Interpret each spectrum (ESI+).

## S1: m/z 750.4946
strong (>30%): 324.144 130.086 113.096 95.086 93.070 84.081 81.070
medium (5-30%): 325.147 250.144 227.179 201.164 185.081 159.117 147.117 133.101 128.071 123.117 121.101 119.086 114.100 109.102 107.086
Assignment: Small ions: 159.117 C12H15+, 147.117 C11H15+, 133.101 C10H13+, 130.086 C6H12NO2+, 128.071 C6H10NO2+, 123.117 C9H15+, 121.101 C9H13+, 119.086 C9H11+, 113.096 C7H13O+, 109.102 C8H13+, 107.086 C8H11+, 95.086 C7H11+, 93.070 C7H9+, 84.081 C5H10N+, 81.070 C6H9+. Often a marker: 84.081 (lysine or pipecolate immonium); isomers are possible. Ranked ion formulas (unconfirmed): C45H68NO8+ (score 0.25, explains 96%). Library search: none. Eluted at 11.0 min.

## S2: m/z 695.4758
strong (>30%): 223.132 177.127 [C12H17O+] 169.122 [C10H17O2+] 159.117 [C12H15+] 151.112 [C10H15O+] 149.096 [C10H13O+] 137.096 [C9H13O+] 135.080 [C9H11O+] 133.101 [C10H13+] 129.091 [C7H13O2+] 125.096 [C8H13O+] 123.117 [C9H15+] 123.081 [C8H11O+] 121.101 [C9H13+] 119.086 [C9H11+] 111.081 [C7H11O+] 109.102 [C8H13+] 107.086 [C8H11+] 105.070 [C8H9+] 95.086 [C7H11+] 93.070 [C7H9+] 81.070 [C6H9+]
Assignment: Tentative composition C39H67O10+. Estimated probability 0.79. Eluted at 11.0 min.
Ranked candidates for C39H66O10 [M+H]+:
- CC1CC(C)C(O)(CO)OC1C1CC(C)C(C2(C)CCC(C3(C)CC(C)C4(OC(CC5CCC(C)C(C(C)C(=O)O)O5)CCC4C)O3)O2)O1 (0.05)
- COC1CC(CC2CCC(C)C(C(C)C(=O)O)O2)OC2(OC(C)(C3CCC(C)(C4OC(C5OC(O)C(C)CC5C)CC4C)O3)CC2C)C1C (0.05)
- CC(=CC(C)C(=O)O)CCC(O)CC1CC(O)C(C)C2(O1)OC(C)(C1CCC(C)(C3OC(C4OC(CO)C(C)CC4C)CC3C)O1)CC2C (0.04)
- other (0.86)

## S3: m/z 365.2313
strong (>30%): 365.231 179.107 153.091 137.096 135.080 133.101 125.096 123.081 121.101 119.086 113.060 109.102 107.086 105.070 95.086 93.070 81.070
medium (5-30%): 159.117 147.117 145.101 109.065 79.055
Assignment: Ranked ion formulas (unconfirmed): C21H33O5+ (score 0.88, explains 100%). Top candidate: [M+H]+ of C21H32O5. Assuming C21H33O5+: main product ions: 179.107 C11H15O2+, 159.117 C12H15+, 153.091 C9H13O2+, 147.117 C11H15+, 145.101 C11H13+, 137.096 C9H13O+, 135.080 C9H11O+, 133.101 C10H13+, 125.096 C8H13O+, 123.081 C8H11O+, 121.101 C9H13+, 119.086 C9H11+, 113.060 C6H9O2+, 109.102 C8H13+, 109.065 C7H9O+, 107.086 C8H11+, 105.070 C8H9+, 95.086 C7H11+, 93.070 C7H9+, 81.070 C6H9+, 79.055 C6H7+. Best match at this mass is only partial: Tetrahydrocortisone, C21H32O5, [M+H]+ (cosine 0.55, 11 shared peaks). Eluted at 11.0 min.

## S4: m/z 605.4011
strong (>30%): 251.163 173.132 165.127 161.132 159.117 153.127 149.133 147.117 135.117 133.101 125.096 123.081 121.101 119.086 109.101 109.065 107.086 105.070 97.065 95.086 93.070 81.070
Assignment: Small ions: 173.132 C13H17+, 165.127 C11H17O+, 161.132 C12H17+, 159.117 C12H15+, 153.127 C10H17O+, 149.133 C11H17+, 147.117 C11H15+, 135.117 C10H15+, 133.101 C10H13+, 125.096 C8H13O+, 123.081 C8H11O+, 121.101 C9H13+, 119.086 C9H11+, 109.101 C8H13+, 109.065 C7H9O+, 107.086 C8H11+, 105.070 C8H9+, 97.065 C6H9O+, 95.086 C7H11+, 93.070 C7H9+, 81.070 C6H9+. Ranked ion formulas (unconfirmed): C30H57N2O10+ (score 0.13, explains 96%). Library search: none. Eluted at 11.0 min.

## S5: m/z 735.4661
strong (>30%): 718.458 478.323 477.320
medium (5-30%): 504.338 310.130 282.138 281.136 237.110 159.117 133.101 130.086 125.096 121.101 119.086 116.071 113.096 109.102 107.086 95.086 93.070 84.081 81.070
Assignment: Small ions: 133.101 C10H13+, 130.086 C6H12NO2+, 125.096 C8H13O+, 121.101 C9H13+, 119.086 C9H11+, 116.071 C5H10NO2+, 113.096 C7H13O+, 109.102 C8H13+, 107.086 C8H11+, 95.086 C7H11+, 93.070 C7H9+, 84.081 C5H10N+, 81.070 C6H9+. Often a marker: 84.081 (lysine or pipecolate immonium); isomers are possible. No confident formula. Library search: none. Eluted at 11.0 min.

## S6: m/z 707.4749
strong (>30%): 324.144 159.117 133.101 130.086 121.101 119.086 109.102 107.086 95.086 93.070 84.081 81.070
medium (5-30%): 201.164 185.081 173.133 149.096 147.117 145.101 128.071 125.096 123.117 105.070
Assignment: Small ions: 173.133 C13H17+, 159.117 C12H15+, 149.096 C10H13O+, 147.117 C11H15+, 145.101 C11H13+, 133.101 C10H13+, 130.086 C6H12NO2+, 128.071 C6H10NO2+, 125.096 C8H13O+, 123.117 C9H15+, 121.101 C9H13+, 119.086 C9H11+, 109.102 C8H13+, 107.086 C8H11+, 105.070 C8H9+, 95.086 C7H11+, 93.070 C7H9+, 84.081 C5H10N+, 81.070 C6H9+. Often a marker: 84.081 (lysine or pipecolate immonium); isomers are possible. Ranked ion formulas (unconfirmed): C39H68N2O7P+ (score 0.10, explains 100%). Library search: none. Eluted at 11.1 min.

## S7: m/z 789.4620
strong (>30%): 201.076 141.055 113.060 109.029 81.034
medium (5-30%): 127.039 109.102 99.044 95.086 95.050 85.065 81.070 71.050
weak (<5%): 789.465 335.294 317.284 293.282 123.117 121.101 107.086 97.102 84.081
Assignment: Small ions: 141.055 C7H9O3+, 127.039 C6H7O3+, 113.060 C6H9O2+, 109.102 C8H13+, 109.029 C6H5O2+, 99.044 C5H7O2+, 95.086 C7H11+, 95.050 C6H7O+, 85.065 C5H9O+, 81.070 C6H9+, 81.034 C5H5O+. No confident formula. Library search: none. Eluted at 11.1 min.

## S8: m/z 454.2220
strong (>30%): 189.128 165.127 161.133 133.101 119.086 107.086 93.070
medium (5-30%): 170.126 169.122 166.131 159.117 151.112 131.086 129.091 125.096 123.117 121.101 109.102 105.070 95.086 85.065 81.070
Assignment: Ranked ion formulas (unconfirmed): C26H32NO6+ (score 0.86, explains 92%). Top candidate: [M+H]+ of C26H31NO6. Assuming C26H32NO6+: peaks explained: 189.128 C13H17O+, 169.122 C10H17O2+, 165.127 C11H17O+, 161.133 C12H17+, 159.117 C12H15+, 151.112 C10H15O+, 133.101 C10H13+, 131.086 C10H11+, 129.091 C7H13O2+, 125.096 C8H13O+, 123.117 C9H15+, 121.101 C9H13+, 119.086 C9H11+, 109.102 C8H13+, 107.086 C8H11+, 105.070 C8H9+, 95.086 C7H11+, 93.070 C7H9+, 85.065 C5H9O+, 81.070 C6H9+. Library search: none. Eluted at 11.2 min.

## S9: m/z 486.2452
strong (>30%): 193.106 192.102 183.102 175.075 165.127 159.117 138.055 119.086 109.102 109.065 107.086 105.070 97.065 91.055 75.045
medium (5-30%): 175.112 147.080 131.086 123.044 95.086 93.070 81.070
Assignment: Small ions: 165.127 C11H17O+, 159.117 C12H15+, 147.080 C10H11O+, 138.055 C7H8NO2+, 131.086 C10H11+, 123.044 C7H7O2+, 119.086 C9H11+, 109.102 C8H13+, 109.065 C7H9O+, 107.086 C8H11+, 105.070 C8H9+, 97.065 C6H9O+, 95.086 C7H11+, 93.070 C7H9+, 91.055 C7H7+, 81.070 C6H9+. Often a marker: 91.055 (benzyl or tropylium); isomers are possible. No confident formula. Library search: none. Eluted at 11.2 min.

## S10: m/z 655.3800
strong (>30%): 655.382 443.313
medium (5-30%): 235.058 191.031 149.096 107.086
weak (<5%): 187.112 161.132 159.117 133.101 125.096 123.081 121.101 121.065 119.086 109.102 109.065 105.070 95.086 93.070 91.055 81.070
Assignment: Small ions: 161.132 C12H17+, 159.117 C12H15+, 149.096 C10H13O+, 133.101 C10H13+, 125.096 C8H13O+, 123.081 C8H11O+, 121.101 C9H13+, 121.065 C8H9O+, 119.086 C9H11+, 109.102 C8H13+, 107.086 C8H11+, 105.070 C8H9+, 95.086 C7H11+, 93.070 C7H9+, 91.055 C7H7+. Ranked ion formulas (unconfirmed): C36H56NaO9+ (score 0.11, explains 100%). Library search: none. Eluted at 11.2 min.

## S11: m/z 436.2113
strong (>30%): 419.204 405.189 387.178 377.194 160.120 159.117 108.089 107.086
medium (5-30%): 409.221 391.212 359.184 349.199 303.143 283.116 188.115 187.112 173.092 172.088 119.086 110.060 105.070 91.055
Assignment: Small ions: 173.092 C7H13N2O3+, 159.117 C12H15+, 119.086 C9H11+, 110.060 C6H8NO+, 107.086 C8H11+, 105.070 C8H9+, 91.055 C7H7+. Often a marker: 91.055 (benzyl or tropylium); isomers are possible. No confident formula. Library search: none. Eluted at 11.2 min.

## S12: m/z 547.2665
strong (>30%): 436.212 [C26H30NO5+ loss of C2H9NO4] 222.112 [C12H16NO3+] 218.081 [C12H12NO3+] 206.118 [C12H16NO2+] 192.102 [C11H14NO2+] 190.086 [C11H12NO2+] 187.112 [C13H15O+] 178.086 [C10H12NO2+] 176.071 [C10H10NO2+] 175.112 [C12H15O+] 175.075 [C11H11O2+] 159.117 [C12H15+] 159.080 [C11H11O+] 147.080 [C10H11O+] 138.055 [C7H8NO2+] 131.086 [C10H11+] 123.044 [C7H7O2+] 121.065 [C8H9O+] 119.086 [C9H11+] 93.070 [C7H9+] 91.055 [C7H7+] 75.045 [C3H7O2+]
Assignment: Tentative composition C28H39N2O9+. This ion alone may not settle the call. Estimated probability 0.62. Eluted at 11.2 min.

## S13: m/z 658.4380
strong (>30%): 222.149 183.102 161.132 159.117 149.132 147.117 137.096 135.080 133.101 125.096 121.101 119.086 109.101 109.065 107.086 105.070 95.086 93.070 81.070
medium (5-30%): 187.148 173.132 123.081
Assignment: Small ions: 173.132 C13H17+, 161.132 C12H17+, 159.117 C12H15+, 149.132 C11H17+, 147.117 C11H15+, 137.096 C9H13O+, 135.080 C9H11O+, 133.101 C10H13+, 125.096 C8H13O+, 123.081 C8H11O+, 121.101 C9H13+, 119.086 C9H11+, 109.101 C8H13+, 109.065 C7H9O+, 107.086 C8H11+, 105.070 C8H9+, 95.086 C7H11+, 93.070 C7H9+, 81.070 C6H9+. Ranked ion formulas (unconfirmed): C31H64NO13+ (score 0.49, explains 100%). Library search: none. Eluted at 11.2 min.

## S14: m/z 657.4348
strong (>30%): 187.148 [C14H19+] 183.102 [C10H15O3+] 173.132 [C13H17+] 161.132 [C12H17+] 159.117 [C12H15+] 149.096 [C10H13O+] 147.117 [C11H15+] 137.096 [C9H13O+] 135.080 [C9H11O+] 133.101 [C10H13+] 125.096 [C8H13O+] 123.080 [C8H11O+] 121.101 [C9H13+] 119.086 [C9H11+] 109.101 [C8H13+] 109.065 [C7H9O+] 107.086 [C8H11+] 105.070 [C8H9+] 95.086 [C7H11+] 93.070 [C7H9+] 81.070 [C6H9+]
medium (5-30%): 143.070 [C7H11O3+]
Assignment: Tentative composition C39H61O8+. A better scan would help confirm this. Estimated probability 0.68. Eluted at 11.3 min.
Ranked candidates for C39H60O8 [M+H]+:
- C=CC=CCCC1OC2CCC3(C)OC4C(O)CC5(C)OC(CCC=C(C)C(C)=CC=O)C(C)CC5OC4CC3OC2CCC1(C)O (0.18)
- C=CC=CCCC1CC(C)(O)CC2OC3CC4OC5CC(C)C(CCC=C(C)C(C)=CC=O)OC5(C)CC(O)C4OC3(C)CCC2O1 (0.07)
- other (0.75)

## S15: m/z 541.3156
strong (>30%): 177.091 [C11H13O2+] 153.127 [C10H17O+] 149.096 [C10H13O+] 131.086 [C10H11+] 121.101 [C9H13+] 107.086 [C8H11+] 105.070 [C8H9+] 95.086 [C7H11+] 93.070 [C7H9+]
medium (5-30%): 541.309 341.324 195.101 [C11H15O3+] 193.159 [C13H21O+] 159.080 [C11H11O+] 133.101 [C10H13+] 125.096 [C8H13O+] 123.081 [C8H11O+] 121.065 [C8H9O+] 119.086 [C9H11+] 91.055 [C7H7+] 81.070 [C6H9+] 79.055 [C6H7+]
Assignment: Tentative composition C32H45O7+. Estimated probability 0.86. Eluted at 11.4 min.

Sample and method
Sample origin: Streptomyces sp. 11-1-2
MS platform: Q Exactive
Sample: strain: 11-1-2; material: agar culture ethyl acetate extract; time: 14 days; medium: yeast extract-malt extract-starch agar; genotype: wild type
Project: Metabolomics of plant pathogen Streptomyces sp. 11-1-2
